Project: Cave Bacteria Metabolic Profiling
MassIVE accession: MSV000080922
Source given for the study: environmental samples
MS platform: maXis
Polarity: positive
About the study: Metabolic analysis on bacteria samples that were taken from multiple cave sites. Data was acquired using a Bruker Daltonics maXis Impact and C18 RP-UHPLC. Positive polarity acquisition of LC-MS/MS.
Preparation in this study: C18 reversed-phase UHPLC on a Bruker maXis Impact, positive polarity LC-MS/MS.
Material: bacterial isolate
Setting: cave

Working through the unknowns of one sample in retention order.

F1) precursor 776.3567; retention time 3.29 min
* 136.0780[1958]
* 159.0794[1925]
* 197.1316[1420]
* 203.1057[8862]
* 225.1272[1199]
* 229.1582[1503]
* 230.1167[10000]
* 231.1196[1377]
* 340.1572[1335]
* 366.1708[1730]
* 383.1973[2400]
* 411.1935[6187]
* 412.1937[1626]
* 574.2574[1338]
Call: Ion C35H50N7O13+, likely [M+H]+ of C35H49N7O13; structure open. Likely class: Polypeptides.
Peak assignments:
- 229.1582: C16H21O+
- 225.1272: C16H17O+
- 197.1316: C15H17+
- 159.0794: C11H11O+

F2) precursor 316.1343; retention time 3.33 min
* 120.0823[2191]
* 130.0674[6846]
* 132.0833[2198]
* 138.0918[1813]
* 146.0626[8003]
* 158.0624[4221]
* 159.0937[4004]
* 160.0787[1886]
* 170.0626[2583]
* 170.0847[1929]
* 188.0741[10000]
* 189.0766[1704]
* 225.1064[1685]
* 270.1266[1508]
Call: Precursor loses CH2O2 to 270.1266. Tentative formulas, best first: C13H22N3O4S+ (score 0.17, explains 100%). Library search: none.

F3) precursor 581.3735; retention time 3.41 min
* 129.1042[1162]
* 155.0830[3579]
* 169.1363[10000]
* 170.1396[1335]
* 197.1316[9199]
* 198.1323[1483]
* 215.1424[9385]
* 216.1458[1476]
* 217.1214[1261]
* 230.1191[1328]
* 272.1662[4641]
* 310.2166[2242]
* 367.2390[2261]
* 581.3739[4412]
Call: By mass alone: 129.1042 C6H13N2O+. Formula: undetermined. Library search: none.

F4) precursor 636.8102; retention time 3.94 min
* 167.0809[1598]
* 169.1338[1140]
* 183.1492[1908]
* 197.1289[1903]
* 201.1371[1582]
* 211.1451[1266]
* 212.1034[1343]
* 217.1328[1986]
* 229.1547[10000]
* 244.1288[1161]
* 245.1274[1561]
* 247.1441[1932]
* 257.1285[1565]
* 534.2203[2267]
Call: Formula: undetermined. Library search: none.

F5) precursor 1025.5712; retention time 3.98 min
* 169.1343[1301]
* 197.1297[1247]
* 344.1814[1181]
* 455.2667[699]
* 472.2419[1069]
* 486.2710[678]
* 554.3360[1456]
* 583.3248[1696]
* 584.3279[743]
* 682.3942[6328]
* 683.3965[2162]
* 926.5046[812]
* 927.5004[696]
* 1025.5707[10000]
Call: Best ion formula, uncertain: C50H77N10O13+.
Peak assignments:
- 1025.5707: precursor
- 197.1297: C10H17N2O2+
- 169.1343: C9H17N2O+

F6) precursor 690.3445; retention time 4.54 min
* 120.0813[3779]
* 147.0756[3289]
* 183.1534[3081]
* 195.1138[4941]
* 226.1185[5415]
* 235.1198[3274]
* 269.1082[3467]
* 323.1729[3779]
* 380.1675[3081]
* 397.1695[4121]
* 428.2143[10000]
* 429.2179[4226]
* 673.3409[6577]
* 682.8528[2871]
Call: Formula: undetermined. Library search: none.

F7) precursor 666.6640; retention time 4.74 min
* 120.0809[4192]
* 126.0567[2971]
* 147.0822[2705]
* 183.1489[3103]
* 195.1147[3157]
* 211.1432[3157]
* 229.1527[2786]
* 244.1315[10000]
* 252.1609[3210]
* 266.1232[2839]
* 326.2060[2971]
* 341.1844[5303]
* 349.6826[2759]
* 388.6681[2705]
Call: By mass alone: 126.0567 C6H8NO2+. Formula: undetermined. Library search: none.

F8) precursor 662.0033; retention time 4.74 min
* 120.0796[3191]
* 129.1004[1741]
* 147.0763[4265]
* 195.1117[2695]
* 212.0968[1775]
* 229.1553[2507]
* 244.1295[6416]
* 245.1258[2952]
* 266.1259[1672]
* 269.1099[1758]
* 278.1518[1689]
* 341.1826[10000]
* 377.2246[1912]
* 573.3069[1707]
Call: Formula: undetermined. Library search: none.

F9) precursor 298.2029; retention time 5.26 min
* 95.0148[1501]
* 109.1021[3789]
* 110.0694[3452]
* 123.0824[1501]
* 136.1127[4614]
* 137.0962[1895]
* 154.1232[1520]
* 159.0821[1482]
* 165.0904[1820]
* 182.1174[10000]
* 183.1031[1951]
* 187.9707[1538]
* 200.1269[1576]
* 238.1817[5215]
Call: Ion C16H28NO4+, likely [M+H]+ of C16H27NO4; structure open.
Peak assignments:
- 238.1817: C14H24NO2+ (loss of C2H4O2)
- 200.1269: C10H18NO3+ (loss of C6H10O)
- 183.1031: C10H15O3+
- 182.1174: C10H16NO2+
- 165.0904: C10H13O2+
- 159.0821: C11H11O+
- 154.1232: C9H16NO+
- 137.0962: C9H13O+
- 136.1127: C9H14N+
- 123.0824: C8H11O+
- 109.1021: C8H13+

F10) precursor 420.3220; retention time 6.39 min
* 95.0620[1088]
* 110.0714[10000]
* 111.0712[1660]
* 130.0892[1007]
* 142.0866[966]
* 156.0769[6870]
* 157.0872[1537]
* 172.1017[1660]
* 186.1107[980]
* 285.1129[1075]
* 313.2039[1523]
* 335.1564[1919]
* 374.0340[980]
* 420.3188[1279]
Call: Ion C24H42N3O3+, likely [M+H]+ of C24H41N3O3; structure open. Likely class: Carboxylic acids and derivatives.
Peak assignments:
- 420.3188: precursor
- 186.1107: C9H16NO3+
- 157.0872: C8H13O3+
- 156.0769: C6H10N3O2+
- 142.0866: C7H12NO2+
- 110.0714: C5H8N3+
- 95.0620: C5H7N2+

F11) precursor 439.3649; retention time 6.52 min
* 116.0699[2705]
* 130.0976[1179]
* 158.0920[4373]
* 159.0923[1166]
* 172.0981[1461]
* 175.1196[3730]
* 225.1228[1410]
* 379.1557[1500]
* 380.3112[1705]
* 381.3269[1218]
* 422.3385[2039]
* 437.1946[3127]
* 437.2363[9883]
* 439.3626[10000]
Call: Best ion formula, uncertain: C24H47N4O3+.
Peak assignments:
- 439.3626: precursor
- 422.3385: C24H44N3O3+ (loss of NH3)
- 381.3269: C21H41N4O2+ (loss of C3H6O)
- 225.1228: C11H17N2O3+
- 175.1196: C6H15N4O2+
- 172.0981: C8H14NO3+
- 159.0923: C10H11N2+
- 158.0920: C6H12N3O2+
- 130.0976: C5H12N3O+
- 116.0699: C5H10NO2+

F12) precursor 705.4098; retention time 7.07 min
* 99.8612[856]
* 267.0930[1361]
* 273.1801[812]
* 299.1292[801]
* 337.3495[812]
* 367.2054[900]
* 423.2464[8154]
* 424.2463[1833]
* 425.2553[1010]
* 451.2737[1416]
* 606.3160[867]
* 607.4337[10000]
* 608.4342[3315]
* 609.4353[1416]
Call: Tentatively the lipid PA 34:5;O (C37H63O9P, [M+Na]+).
Peak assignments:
- 607.4337: C37H60NaO5+ (loss of H3PO4)
- 337.3495: C23H45O+
- 299.1292: C18H19O4+
